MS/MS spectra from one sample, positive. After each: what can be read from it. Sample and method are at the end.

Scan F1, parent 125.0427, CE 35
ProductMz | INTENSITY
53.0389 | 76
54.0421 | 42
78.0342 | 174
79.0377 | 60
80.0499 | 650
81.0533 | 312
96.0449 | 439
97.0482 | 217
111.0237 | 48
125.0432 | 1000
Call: [M+H]+ of C6H5NO2, probably nicotinic acid, O=C(O)c1cccnc1. The selected precursor is its M+1 isotope peak. (p = 0.70). Eluted at 1.3 min.

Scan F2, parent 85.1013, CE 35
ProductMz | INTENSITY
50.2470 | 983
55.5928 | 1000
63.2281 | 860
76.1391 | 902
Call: Ion formula probably C6H13+. This scan alone may not settle the call. Much of the strong signal is not assigned to this ion. The spectrum may be mixed. Eluted at 1.3 min.

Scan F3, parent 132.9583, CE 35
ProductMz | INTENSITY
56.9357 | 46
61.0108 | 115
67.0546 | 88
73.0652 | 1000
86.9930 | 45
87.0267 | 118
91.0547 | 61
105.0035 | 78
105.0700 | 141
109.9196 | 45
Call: Formula: undetermined. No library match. The spectrum may be mixed. Eluted at 1.4 min.

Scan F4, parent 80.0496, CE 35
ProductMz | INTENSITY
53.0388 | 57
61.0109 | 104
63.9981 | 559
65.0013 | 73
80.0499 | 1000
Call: Mass differences fit HCN to 53.0388. Ion formula probably C5H6N+. Possibly formed in the source. Eluted at 1.4 min.

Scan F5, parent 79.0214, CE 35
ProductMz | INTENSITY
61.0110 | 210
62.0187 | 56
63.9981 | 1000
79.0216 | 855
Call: Mass differences fit H2O to 61.0110. [M+H]+ of C2H6OS: Dimethyl sulfoxide, C[S+](C)[O-]. (p = 0.90). Eluted at 1.4 min.
Ranked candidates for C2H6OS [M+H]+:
- 0.90 Dimethyl sulfoxide, C[S+](C)[O-]
- 0.10 not listed

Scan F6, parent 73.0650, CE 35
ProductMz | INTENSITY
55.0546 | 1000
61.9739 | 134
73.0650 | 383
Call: Mass differences fit H2O to 55.0546. The ion is C4H9O+. (p = 1.00). Eluted at 1.4 min.
Ranked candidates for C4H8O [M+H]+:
- 0.14 2-methylpropanal, CC(C)C=O
- 0.08 Butanone, CCC(C)=O
- 0.03 Butanal, CCCC=O
- 0.75 not listed

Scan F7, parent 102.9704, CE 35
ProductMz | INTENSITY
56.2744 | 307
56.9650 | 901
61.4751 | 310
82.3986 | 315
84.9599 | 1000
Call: Likely inorganic or metal-containing ion. (p = 0.80). Eluted at 1.4 min.

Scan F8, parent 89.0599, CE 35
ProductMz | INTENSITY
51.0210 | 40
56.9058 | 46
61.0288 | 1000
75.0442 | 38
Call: Mass differences fit C2H4 to 61.0288. Ion C4H9O2+, likely [M+H]+ of C4H8O2; structure open. (p = 0.77). Eluted at 1.4 min.
Ranked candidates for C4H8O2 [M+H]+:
- 0.33 Ethyl acetate, CCOC(C)=O
- 0.08 Isopropyl formate, CC(C)OC=O
- 0.59 not listed

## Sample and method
Organism: Vibrio cholerae
Instrument: Thermo Fusion Orbitrap
Study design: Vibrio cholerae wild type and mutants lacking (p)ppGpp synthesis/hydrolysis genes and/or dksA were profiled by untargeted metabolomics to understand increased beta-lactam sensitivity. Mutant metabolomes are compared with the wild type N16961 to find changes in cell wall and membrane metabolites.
Method: rp pos
Strain: N16961 background
Material: bacterial cells
This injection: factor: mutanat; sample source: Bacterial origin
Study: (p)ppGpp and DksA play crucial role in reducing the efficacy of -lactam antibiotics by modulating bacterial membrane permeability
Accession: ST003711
